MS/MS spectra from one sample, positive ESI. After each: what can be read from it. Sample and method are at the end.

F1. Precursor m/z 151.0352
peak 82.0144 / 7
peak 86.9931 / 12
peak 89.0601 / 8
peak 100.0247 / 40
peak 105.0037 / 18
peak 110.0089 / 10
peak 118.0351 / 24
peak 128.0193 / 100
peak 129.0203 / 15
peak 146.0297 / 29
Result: Reads as magnesium adduct ion (MgC5H7N2O2+). Estimated probability 0.79. It comes off at 980 s.

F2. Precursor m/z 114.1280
peak 53.0031 / 14
peak 55.0550 / 10 "C4H7+ loss of C3H9N"
peak 56.0586 / 6
peak 59.0499 / 13
peak 62.0117 / 6
peak 70.0659 / 96 "C4H8N+ loss of C3H8"
peak 71.0863 / 100 "C5H11+ loss of C2H5N"
peak 72.0451 / 13
peak 74.0971 / 15 "C4H12N+ loss of C3H4"
peak 98.0967 / 15 "C6H12N+ loss of CH4"
Result: Best ion formula, uncertain: C7H16N+. Estimated probability 0.67. It comes off at 987 s.

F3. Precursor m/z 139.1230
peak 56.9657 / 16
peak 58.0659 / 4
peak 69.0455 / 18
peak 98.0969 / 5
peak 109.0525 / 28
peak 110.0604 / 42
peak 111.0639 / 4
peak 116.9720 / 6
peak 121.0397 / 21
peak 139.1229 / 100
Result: Best ion formula, uncertain: C8H15N2+. The call may need more than this one scan. It comes off at 1001 s.

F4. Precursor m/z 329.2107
peak 95.0859 / 26 "C7H11+"
peak 97.0652 / 27 "C6H9O+"
peak 98.9847 / 44
peak 107.0859 / 95 "C8H11+"
peak 109.1015 / 95 "C8H13+"
peak 135.0441 / 28 "C8H7O2+"
peak 151.1114 / 29 "C10H15O+"
peak 193.1220 / 59 "C12H17O2+"
peak 205.1221 / 100 "C13H17O2+"
peak 313.2159 / 46
Result: Likely formula C21H28O3 ([M+H]+, ion C21H29O3+). Estimated probability 0.74. It comes off at 1008 s.

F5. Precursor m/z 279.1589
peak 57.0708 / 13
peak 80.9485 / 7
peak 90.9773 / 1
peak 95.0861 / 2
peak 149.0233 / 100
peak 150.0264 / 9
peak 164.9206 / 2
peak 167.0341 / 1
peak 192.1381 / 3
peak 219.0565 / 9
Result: Formula candidates: C16H23O4+ (39% of fragment height). It comes off at 1003 s.

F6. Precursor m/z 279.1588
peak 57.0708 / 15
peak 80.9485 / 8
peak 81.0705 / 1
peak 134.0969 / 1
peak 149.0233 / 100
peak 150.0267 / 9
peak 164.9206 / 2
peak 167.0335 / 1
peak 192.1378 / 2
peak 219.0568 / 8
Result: Formula candidates: C16H23O4+ (39% of fragment height). If right, neutral C16H22O4, [M+H]+. If C16H23O4+: peaks explained: 149.0233 C8H5O3+, 57.0708 C4H9+. It comes off at 984 s.

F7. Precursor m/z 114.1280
peak 53.0029 / 10
peak 55.0550 / 9 "C4H7+ loss of C3H9N"
peak 56.0584 / 10
peak 59.0498 / 14
peak 70.0658 / 84 "C4H8N+ loss of C3H8"
peak 71.0862 / 100 "C5H11+ loss of C2H5N"
peak 72.0450 / 13
peak 74.0970 / 12 "C4H12N+ loss of C3H4"
peak 98.0967 / 15 "C6H12N+ loss of CH4"
peak 98.1049 / 8
Result: Best ion formula, uncertain: C7H16N+. Estimated probability 0.67. It comes off at 1006 s.

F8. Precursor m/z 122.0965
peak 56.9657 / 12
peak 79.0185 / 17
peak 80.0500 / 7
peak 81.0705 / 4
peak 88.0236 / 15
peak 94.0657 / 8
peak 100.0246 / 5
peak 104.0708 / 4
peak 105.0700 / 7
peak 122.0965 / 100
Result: Best ion formula, uncertain: C8H12N+. The call may need more than this one scan. It comes off at 1001 s.

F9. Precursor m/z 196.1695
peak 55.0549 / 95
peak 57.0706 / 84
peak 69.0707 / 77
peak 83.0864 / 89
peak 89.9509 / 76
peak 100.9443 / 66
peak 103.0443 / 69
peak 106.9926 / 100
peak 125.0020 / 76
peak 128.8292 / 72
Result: Best ion formula, uncertain: C12H22NO+. Much of the strong signal is not assigned to this ion. It comes off at 1006 s.

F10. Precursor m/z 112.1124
peak 58.0660 / 100 "C3H8N+ loss of C4H6"
peak 59.0693 / 3
peak 69.0343 / 2
peak 69.0707 / 2
peak 72.0814 / 1
peak 84.0815 / 2
peak 112.1123 / 37 "precursor"
Result: Best ion formula, uncertain: C7H14N+. The call may need more than this one scan. Estimated probability 0.68. It comes off at 976 s.
Possible structures for C7H14N [M]+ (probability): 1,1-dimethyl-3,6-dihydro-2H-pyridin-1-ium, C[N+]1(C)CC=CCC1 (26%); none of these (74%)

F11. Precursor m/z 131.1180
peak 53.0030 / 3
peak 57.0707 / 55 "C4H9+ loss of C2H6N2O"
peak 58.0659 / 11 "C3H8N+ loss of C3H7NO"
peak 72.0816 / 21 "C4H10N+ loss of C2H5NO"
peak 74.0970 / 10 "C4H12N+ loss of C2H3NO"
peak 75.0560 / 4 "C2H7N2O+ loss of C4H8"
peak 85.1017 / 100
peak 86.1051 / 12
peak 103.0870 / 18 "C4H11N2O+ loss of C2H4"
peak 131.1181 / 26 "precursor"
Result: Likely formula C6H14N2O ([M+H]+, ion C6H15N2O+). Estimated probability 0.93. It comes off at 981 s.
Possible structures for C6H14N2O [M+H]+ (probability): N-butyl-N-ethylnitrous amide, CCCCN(CC)N=O (31%); none of these (69%)

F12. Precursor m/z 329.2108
peak 90.9771 / 35
peak 98.9846 / 100
peak 107.0859 / 43 "C8H11+"
peak 193.1222 / 31 "C12H17O2+"
peak 231.1368 / 34
peak 271.1696 / 42 "C18H23O2+ loss of C3H6O"
peak 286.1565 / 39 "C18H22O3+•"
peak 287.1639 / 58 "C18H23O3+ loss of C3H6"
peak 311.2000 / 37 "C21H27O2+ loss of H2O"
peak 329.2108 / 98 "precursor"
Result: Likely formula C21H28O3 ([M+H]+, ion C21H29O3+). Class: Benzopyrans. Estimated probability 0.83. It comes off at 995 s.
Possible structures for C21H28O3 [M+H]+ (probability): CCCCCc1cc(O)c2c(c1)OC(C)(C)C1=C2C(=O)C(C)CC1 (8%); CCCCCc1cc(O)c2c(c1)OC(C)(C)C1=C2CC(C)CC1=O (8%); none of these (84%)

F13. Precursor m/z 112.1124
peak 55.0551 / 1
peak 58.0660 / 100 "C3H8N+ loss of C4H6"
peak 59.0693 / 3
peak 69.0341 / 1
peak 69.0706 / 1
peak 70.0658 / 1
peak 72.0815 / 1
peak 84.0813 / 1
peak 112.1123 / 37 "precursor"
Result: Best ion formula, uncertain: C7H14N+. The call may need more than this one scan. Estimated probability 0.57. It comes off at 1005 s.
Possible structures for C7H14N [M]+ (probability): 1,1-dimethyl-3,6-dihydro-2H-pyridin-1-ium, C[N+]1(C)CC=CCC1 (22%); none of these (78%)

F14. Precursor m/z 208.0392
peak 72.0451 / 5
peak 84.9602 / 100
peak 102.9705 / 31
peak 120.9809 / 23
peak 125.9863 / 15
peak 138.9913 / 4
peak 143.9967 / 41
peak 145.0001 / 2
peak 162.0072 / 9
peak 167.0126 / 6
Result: Reads as calcium adduct ion (CaC7H10N3O2+). Estimated probability 0.80. It comes off at 991 s.

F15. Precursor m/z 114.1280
peak 53.0031 / 15
peak 56.0584 / 13
peak 69.0707 / 10 "C5H9+ loss of C2H7N"
peak 70.0660 / 69 "C4H8N+ loss of C3H8"
peak 70.0738 / 14
peak 71.0863 / 100 "C5H11+ loss of C2H5N"
peak 72.0450 / 21
peak 74.0969 / 10 "C4H12N+ loss of C3H4"
peak 98.0968 / 26 "C6H12N+ loss of CH4"
peak 98.1049 / 10
Result: Likely formula C7H15N ([M+H]+, ion C7H16N+). This scan alone may not settle the call. Estimated probability 0.92. It comes off at 996 s.
Possible structures for C7H15N [M+H]+ (probability): Azocane, C1CCCNCCC1 (9%); 2,6-Dimethylpiperidine, CC1CCCC(C)N1 (4%); hept-6-en-1-amine, C=CCCCCCN (3%); N-ethenyl-3-methylbutan-1-amine, C=CNCCC(C)C (3%); none of these (81%)

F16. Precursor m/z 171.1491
peak 58.0660 / 23 "C3H8N+"
peak 67.0550 / 46 "C5H7+"
peak 74.0607 / 79 "C3H8NO+ loss of C6H11N"
peak 83.0861 / 21 "C6H11+ loss of C3H8N2O"
peak 89.0715 / 25 "C3H9N2O+ loss of C6H10"
peak 99.0809 / 32 "C6H11O+ loss of C3H8N2"
peak 100.1125 / 79 "C6H14N+ loss of C3H5NO"
peak 109.1015 / 100 "C8H13+ loss of CH6N2O"
peak 126.0915 / 31 "C7H12NO+ loss of C2H7N"
peak 171.1491 / 68 "precursor"
Result: Likely formula C9H18N2O ([M+H]+, ion C9H19N2O+). Estimated probability 0.85. It comes off at 983 s.

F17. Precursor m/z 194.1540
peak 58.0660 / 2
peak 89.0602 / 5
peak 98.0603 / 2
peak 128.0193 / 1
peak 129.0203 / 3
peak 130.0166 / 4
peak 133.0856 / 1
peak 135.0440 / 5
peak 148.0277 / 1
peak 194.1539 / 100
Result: Best ion formula, uncertain: C12H20NO+. The call may need more than this one scan. It comes off at 998 s.

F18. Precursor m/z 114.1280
peak 53.0030 / 12
peak 55.0551 / 12 "C4H7+ loss of C3H9N"
peak 56.0584 / 10
peak 59.0500 / 15
peak 70.0659 / 100 "C4H8N+ loss of C3H8"
peak 70.0739 / 13
peak 71.0862 / 97 "C5H11+ loss of C2H5N"
peak 72.0452 / 27
peak 74.0970 / 25 "C4H12N+ loss of C3H4"
peak 98.0968 / 31 "C6H12N+ loss of CH4"
Result: Best ion formula, uncertain: C7H16N+. Estimated probability 0.67. It comes off at 977 s.

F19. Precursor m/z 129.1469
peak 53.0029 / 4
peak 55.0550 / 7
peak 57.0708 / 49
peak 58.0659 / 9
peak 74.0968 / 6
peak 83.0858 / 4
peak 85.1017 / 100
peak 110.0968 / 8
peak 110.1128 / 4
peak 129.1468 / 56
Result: Unknown. It comes off at 984 s.

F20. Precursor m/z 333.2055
peak 107.0858 / 26 "C8H11+"
peak 125.0962 / 22 "C8H13O+"
peak 153.0909 / 49 "C9H13O2+"
peak 193.1231 / 9 "C12H17O2+"
peak 207.1015 / 91 "C12H15O3+"
peak 208.1052 / 12
peak 263.1635 / 27 "C16H23O3+ loss of C4H6O"
peak 275.1639 / 100 "C17H23O3+ loss of C3H6O"
peak 276.1673 / 19
peak 315.2319 / 12
Result: Tentatively Cannabichromanon, CCCCCc1cc(O)c2c(c1)OC(C)(C)C(CCC(C)=O)C2=O or a related isomer (C20H28O4, [M+H]+). Class: Benzopyrans. Estimated probability 0.52. It comes off at 1007 s.
Possible structures for C20H28O4 [M+H]+ (probability): Cannabichromanon, CCCCCc1cc(O)c2c(c1)OC(C)(C)C(CCC(C)=O)C2=O (47%); none of these (53%)

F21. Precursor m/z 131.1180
peak 53.0028 / 3
peak 57.0708 / 63 "C4H9+ loss of C2H6N2O"
peak 58.0659 / 16 "C3H8N+ loss of C3H7NO"
peak 72.0814 / 15 "C4H10N+ loss of C2H5NO"
peak 74.0971 / 12 "C4H12N+ loss of C2H3NO"
peak 75.0559 / 4
peak 85.1017 / 100
peak 86.1049 / 6
peak 103.0870 / 15 "C4H11N2O+ loss of C2H4"
peak 131.1180 / 27 "precursor"
Result: Likely formula C6H14N2O ([M+H]+, ion C6H15N2O+). Estimated probability 0.93. It comes off at 1000 s.
Possible structures for C6H14N2O [M+H]+ (probability): N-butyl-N-ethylnitrous amide, CCCCN(CC)N=O (31%); none of these (69%)

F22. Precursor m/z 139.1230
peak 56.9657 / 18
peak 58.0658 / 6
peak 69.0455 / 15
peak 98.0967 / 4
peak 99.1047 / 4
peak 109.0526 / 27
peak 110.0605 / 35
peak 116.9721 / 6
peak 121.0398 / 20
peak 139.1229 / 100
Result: Best ion formula, uncertain: C8H15N2+. The call may need more than this one scan. It comes off at 991 s.

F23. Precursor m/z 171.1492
peak 58.0659 / 23 "C3H8N+"
peak 67.0550 / 45 "C5H7+"
peak 74.0607 / 85 "C3H8NO+ loss of C6H11N"
peak 83.0861 / 20 "C6H11+ loss of C3H8N2O"
peak 89.0715 / 20 "C3H9N2O+ loss of C6H10"
peak 99.0808 / 38 "C6H11O+ loss of C3H8N2"
peak 100.1124 / 73 "C6H14N+ loss of C3H5NO"
peak 109.1015 / 100 "C8H13+ loss of CH6N2O"
peak 126.0915 / 34 "C7H12NO+ loss of C2H7N"
peak 171.1490 / 82 "precursor"
Result: Likely formula C9H18N2O ([M+H]+, ion C9H19N2O+). Estimated probability 0.85. It comes off at 993 s.

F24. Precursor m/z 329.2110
peak 98.9846 / 100
peak 107.0859 / 38 "C8H11+"
peak 193.1225 / 25 "C12H17O2+"
peak 217.1219 / 24 "C14H17O2+"
peak 271.1686 / 53 "C18H23O2+ loss of C3H6O"
peak 286.1569 / 48 "C18H22O3+•"
peak 287.1636 / 57 "C18H23O3+ loss of C3H6"
peak 287.2008 / 25 "C19H27O2+ loss of C2H2O"
peak 311.2000 / 34 "C21H27O2+ loss of H2O"
peak 329.2101 / 70 "precursor"
Result: Likely formula C21H28O3 ([M+H]+, ion C21H29O3+). Class: Benzopyrans. Estimated probability 0.83. It comes off at 976 s.
Possible structures for C21H28O3 [M+H]+ (probability): CCCCCc1cc(O)c2c(c1)OC(C)(C)C1=C2C(=O)C(C)CC1 (8%); CCCCCc1cc(O)c2c(c1)OC(C)(C)C1=C2CC(C)CC1=O (8%); none of these (84%)

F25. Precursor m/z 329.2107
peak 80.9484 / 28
peak 97.0651 / 28 "C6H9O+"
peak 98.9844 / 27
peak 107.0859 / 83 "C8H11+"
peak 109.1014 / 85 "C8H13+"
peak 135.0441 / 26 "C8H7O2+"
peak 151.1117 / 26 "C10H15O+"
peak 193.1221 / 47 "C12H17O2+"
peak 205.1220 / 100 "C13H17O2+"
peak 313.2155 / 53
Result: Likely formula C21H28O3 ([M+H]+, ion C21H29O3+). Estimated probability 0.74. It comes off at 982 s.

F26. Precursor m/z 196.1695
peak 69.0704 / 1 "C5H9+"
peak 81.0704 / 1 "C6H9+"
peak 84.0447 / 1 "C4H6NO+"
peak 196.1695 / 100 "precursor"
Result: Likely formula C12H21NO ([M+H]+, ion C12H22NO+). Estimated probability 0.90. It comes off at 1006 s.
Possible structures for C12H21NO [M+H]+ (probability): 1-azacyclotridec-3-en-2-one, O=C1C=CCCCCCCCCCN1 (7%); N-[2-(4-methylcyclohex-3-en-1-yl)propan-2-yl]acetamide, CC(=O)NC(C)(C)C1CC=C(C)CC1 (4%); 5-(cycloheptylmethyl)pyrrolidin-2-one, O=C1CCC(CC2CCCCCC2)N1 (3%); none of these (86%)

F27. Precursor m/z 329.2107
peak 98.9845 / 32
peak 107.0857 / 80 "C8H11+"
peak 109.1014 / 86 "C8H13+"
peak 135.0442 / 29 "C8H7O2+"
peak 149.0594 / 29 "C9H9O2+"
peak 151.1116 / 30 "C10H15O+"
peak 193.1220 / 65 "C12H17O2+"
peak 205.1221 / 100 "C13H17O2+"
peak 207.1019 / 25 "C12H15O3+"
peak 313.2147 / 39
Result: Likely formula C21H28O3 ([M+H]+, ion C21H29O3+). Estimated probability 0.74. It comes off at 995 s.

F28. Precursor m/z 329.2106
peak 95.0861 / 29 "C7H11+"
peak 98.9844 / 100
peak 107.0859 / 47 "C8H11+"
peak 121.1014 / 33 "C9H13+"
peak 193.1226 / 33 "C12H17O2+"
peak 271.1688 / 60 "C18H23O2+ loss of C3H6O"
peak 286.1556 / 43 "C18H22O3+•"
peak 287.1628 / 66
peak 311.2007 / 31 "C21H27O2+ loss of H2O"
peak 329.2105 / 97 "precursor"
Result: Likely formula C21H28O3 ([M+H]+, ion C21H29O3+). Class: Benzopyrans. Estimated probability 0.82. It comes off at 1004 s.
Possible structures for C21H28O3 [M+H]+ (probability): CCCCCc1cc(O)c2c(c1)OC(C)(C)C1=C2C(=O)C(C)CC1 (8%); CCCCCc1cc(O)c2c(c1)OC(C)(C)C1=C2CC(C)CC1=O (8%); none of these (84%)

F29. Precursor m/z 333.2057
peak 107.0858 / 24 "C8H11+"
peak 109.1014 / 9 "C8H13+"
peak 125.0963 / 20 "C8H13O+"
peak 153.0910 / 47 "C9H13O2+"
peak 207.1014 / 84 "C12H15O3+"
peak 208.1053 / 11
peak 263.1636 / 24 "C16H23O3+ loss of C4H6O"
peak 275.1638 / 100 "C17H23O3+ loss of C3H6O"
peak 276.1669 / 21
peak 315.2271 / 9
Result: Tentatively Cannabichromanon, CCCCCc1cc(O)c2c(c1)OC(C)(C)C(CCC(C)=O)C2=O or a related isomer (C20H28O4, [M+H]+). Class: Benzopyrans. Estimated probability 0.52. It comes off at 978 s.
Possible structures for C20H28O4 [M+H]+ (probability): Cannabichromanon, CCCCCc1cc(O)c2c(c1)OC(C)(C)C(CCC(C)=O)C2=O (47%); none of these (53%)

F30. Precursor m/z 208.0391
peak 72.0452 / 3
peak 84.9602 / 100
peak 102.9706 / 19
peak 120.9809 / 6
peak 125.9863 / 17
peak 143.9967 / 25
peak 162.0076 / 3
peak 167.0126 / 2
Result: Reads as calcium adduct ion (CaC7H10N3O2+). Estimated probability 0.80. It comes off at 1001 s.

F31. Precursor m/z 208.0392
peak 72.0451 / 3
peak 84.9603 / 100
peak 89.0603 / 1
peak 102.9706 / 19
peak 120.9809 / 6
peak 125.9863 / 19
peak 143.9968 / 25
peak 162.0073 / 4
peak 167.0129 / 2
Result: Reads as calcium adduct ion (CaC7H10N3O2+). Estimated probability 0.80. It comes off at 972 s.

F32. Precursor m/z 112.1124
peak 58.0660 / 100 "C3H8N+ loss of C4H6"
peak 59.0693 / 3
peak 70.0658 / 1
peak 72.0815 / 1
peak 83.0610 / 1
peak 84.0814 / 2
peak 112.1123 / 35 "precursor"
Result: Best ion formula, uncertain: C7H14N+. The call may need more than this one scan. Estimated probability 0.68. It comes off at 986 s.
Possible structures for C7H14N [M]+ (probability): 1,1-dimethyl-3,6-dihydro-2H-pyridin-1-ium, C[N+]1(C)CC=CCC1 (26%); none of these (74%)

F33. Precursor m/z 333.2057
peak 107.0859 / 33 "C8H11+"
peak 125.0963 / 23 "C8H13O+"
peak 153.0909 / 50 "C9H13O2+"
peak 207.1013 / 93 "C12H15O3+"
peak 208.1044 / 12
peak 257.1528 / 12 "C17H21O2+ loss of C3H8O2"
peak 263.1641 / 30 "C16H23O3+ loss of C4H6O"
peak 275.1636 / 100 "C17H23O3+ loss of C3H6O"
peak 276.1673 / 20
peak 315.2318 / 14
Result: Tentatively Cannabichromanon, CCCCCc1cc(O)c2c(c1)OC(C)(C)C(CCC(C)=O)C2=O or a related isomer (C20H28O4, [M+H]+). Class: Benzopyrans. Estimated probability 0.52. It comes off at 997 s.
Possible structures for C20H28O4 [M+H]+ (probability): Cannabichromanon, CCCCCc1cc(O)c2c(c1)OC(C)(C)C(CCC(C)=O)C2=O (47%); none of these (53%)

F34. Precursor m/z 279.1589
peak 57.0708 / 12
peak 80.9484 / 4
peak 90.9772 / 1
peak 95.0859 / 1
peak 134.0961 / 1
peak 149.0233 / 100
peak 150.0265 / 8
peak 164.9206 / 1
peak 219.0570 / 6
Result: Formula candidates: C16H23O4+ (44% of fragment height). If right, neutral C16H22O4, [M+H]+. If C16H23O4+: assigned ions: 149.0233 C8H5O3+, 57.0708 C4H9+. It comes off at 975 s.

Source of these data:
Source given for the study: Water
Study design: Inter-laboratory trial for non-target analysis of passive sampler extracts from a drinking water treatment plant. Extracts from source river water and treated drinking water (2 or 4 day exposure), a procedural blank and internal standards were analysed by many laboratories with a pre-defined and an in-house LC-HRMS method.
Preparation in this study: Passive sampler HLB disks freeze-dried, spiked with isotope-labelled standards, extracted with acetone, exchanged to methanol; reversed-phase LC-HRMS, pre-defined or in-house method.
Material: drinking water passive sampler extract
Method: in-house method, reversed-phase LC-HRMS
